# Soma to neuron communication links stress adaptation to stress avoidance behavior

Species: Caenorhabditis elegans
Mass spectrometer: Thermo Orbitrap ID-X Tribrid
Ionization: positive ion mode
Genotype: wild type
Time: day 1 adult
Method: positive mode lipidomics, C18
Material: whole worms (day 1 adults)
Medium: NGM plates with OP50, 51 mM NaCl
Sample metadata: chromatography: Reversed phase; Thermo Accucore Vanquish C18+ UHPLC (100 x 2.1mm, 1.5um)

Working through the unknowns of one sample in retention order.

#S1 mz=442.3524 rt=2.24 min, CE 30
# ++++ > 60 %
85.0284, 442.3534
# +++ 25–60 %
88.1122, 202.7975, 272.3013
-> Tentative composition C25H48NO5+. This ion alone may not settle the call. The spectrum may be mixed.
Annotated peaks: 85.0284 = C4H5O2+ | 88.1122 = C5H14N+ | 442.3534 = precursor

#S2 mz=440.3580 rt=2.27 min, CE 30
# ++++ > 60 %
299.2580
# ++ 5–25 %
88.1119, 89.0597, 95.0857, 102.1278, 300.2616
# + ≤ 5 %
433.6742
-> Tentative composition C22H50NO7+. A better scan would help confirm this. Much of the strong signal is not assigned to this ion. The spectrum may be mixed.

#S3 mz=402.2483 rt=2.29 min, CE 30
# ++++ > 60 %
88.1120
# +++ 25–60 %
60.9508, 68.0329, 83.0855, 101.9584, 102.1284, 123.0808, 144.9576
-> Tentative composition C20H36NO7+. This ion alone may not settle the call. The spectrum may be mixed.
Annotated peaks: 83.0855 = C6H11+ | 88.1120 = C5H14N+ | 102.1284 = C6H16N+ | 123.0808 = C8H11O+

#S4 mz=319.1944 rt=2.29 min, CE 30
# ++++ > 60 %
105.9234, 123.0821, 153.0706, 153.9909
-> Tentative composition C15H28NO6+. What was isolated is the M+1 isotope of that ion. The spectrum may be mixed.

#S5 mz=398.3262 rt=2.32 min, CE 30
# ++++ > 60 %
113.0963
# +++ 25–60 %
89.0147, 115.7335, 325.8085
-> Tentative composition C23H44NO4+. A better scan would help confirm this. Much of the strong signal is not assigned to this ion. The spectrum may be mixed.

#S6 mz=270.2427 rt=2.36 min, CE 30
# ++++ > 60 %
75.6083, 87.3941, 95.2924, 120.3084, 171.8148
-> The ion is C16H32NO2+. A better scan would help confirm this. Much of the strong signal is not assigned to this ion. The spectrum may be mixed.

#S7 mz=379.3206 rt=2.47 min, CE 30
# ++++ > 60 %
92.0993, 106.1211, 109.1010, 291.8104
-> Tentative composition C24H43O3+. Much of the strong signal is not assigned to this ion. The spectrum may be mixed.

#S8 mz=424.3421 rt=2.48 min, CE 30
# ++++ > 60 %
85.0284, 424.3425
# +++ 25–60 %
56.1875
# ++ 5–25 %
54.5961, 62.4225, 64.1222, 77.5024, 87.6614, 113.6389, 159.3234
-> Tentative composition C25H46NO4+. A better scan would help confirm this. The spectrum may be mixed.

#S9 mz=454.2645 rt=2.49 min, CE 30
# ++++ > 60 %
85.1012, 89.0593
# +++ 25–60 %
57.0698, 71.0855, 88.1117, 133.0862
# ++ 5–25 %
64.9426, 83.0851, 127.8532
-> Ranked ion formulas (unconfirmed): C20H40NO10+ 0.88. Assuming C20H40NO10+: fragments: 133.0862 C6H13O3+, 89.0593 C4H9O2+, 85.1012 C6H13+, 83.0851 C6H11+, 71.0855 C5H11+, 57.0698 C4H9+. The spectrum may be mixed.

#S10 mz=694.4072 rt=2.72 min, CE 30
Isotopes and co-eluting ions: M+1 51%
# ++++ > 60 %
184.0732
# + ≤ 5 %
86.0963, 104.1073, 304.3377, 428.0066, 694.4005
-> Ranked ion formulas (unconfirmed): C37H61NO9P+ 0.69. Top candidate: [M+H]+ of C37H60NO9P. Assuming C37H61NO9P+: fragment formulas: 184.0732 C5H15NO4P+, 86.0963 C5H12N+.

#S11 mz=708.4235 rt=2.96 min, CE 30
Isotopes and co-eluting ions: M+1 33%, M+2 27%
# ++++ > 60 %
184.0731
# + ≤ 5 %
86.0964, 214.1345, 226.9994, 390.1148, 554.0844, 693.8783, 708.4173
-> A weak lead: PS O-32:7, C38H62NO9P, [M+H]+.
Annotated peaks: 184.0731 = C5H15NO4P+ | 708.4173 = precursor

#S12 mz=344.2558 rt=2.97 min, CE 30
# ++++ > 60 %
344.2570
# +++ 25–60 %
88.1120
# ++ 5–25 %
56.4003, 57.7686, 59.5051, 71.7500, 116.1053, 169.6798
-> The ion is C20H35NNaO2+. This ion alone may not settle the call. The spectrum may be mixed.

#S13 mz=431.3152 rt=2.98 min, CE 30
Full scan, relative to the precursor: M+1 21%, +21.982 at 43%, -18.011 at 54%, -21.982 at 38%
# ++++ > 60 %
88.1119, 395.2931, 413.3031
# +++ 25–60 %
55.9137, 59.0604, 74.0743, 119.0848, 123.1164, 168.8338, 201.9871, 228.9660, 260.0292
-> The ion is C27H43O4+. A better scan would help confirm this. Much of the strong signal is not assigned to this ion.

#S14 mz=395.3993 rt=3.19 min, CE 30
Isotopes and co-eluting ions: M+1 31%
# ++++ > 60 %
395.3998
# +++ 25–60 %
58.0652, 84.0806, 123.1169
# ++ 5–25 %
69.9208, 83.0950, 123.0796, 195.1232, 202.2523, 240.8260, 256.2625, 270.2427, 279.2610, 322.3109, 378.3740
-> [M+H]+ of C25H50N2O; a weak lead is N-(2,2,6,6-tetramethylpiperidin-4-yl)hexadecanamide, CCCCCCCCCCCCCCCC(=O)NC1CC(C)(C)NC(C)(C)C1 or something close to it. Likely class: Fatty Acyls.
Annotated peaks: 58.0652 = C3H8N+ | 84.0806 = C5H10N+ | 123.0796 = C8H11O+ | 123.1169 = C9H15+ | 256.2625 = C16H34NO+ | 395.3998 = precursor
Candidates for C25H50N2O [M+H]+, with the chance of each: N-(2,2,6,6-tetramethylpiperidin-4-yl)hexadecanamide, CCCCCCCCCCCCCCCC(=O)NC1CC(C)(C)NC(C)(C)C1: 0.67 | other: 0.33

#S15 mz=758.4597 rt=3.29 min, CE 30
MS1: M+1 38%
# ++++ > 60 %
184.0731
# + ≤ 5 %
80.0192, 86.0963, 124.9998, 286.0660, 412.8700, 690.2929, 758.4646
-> Ranked ion formulas (unconfirmed): C44H65NNaO8+ 0.23.
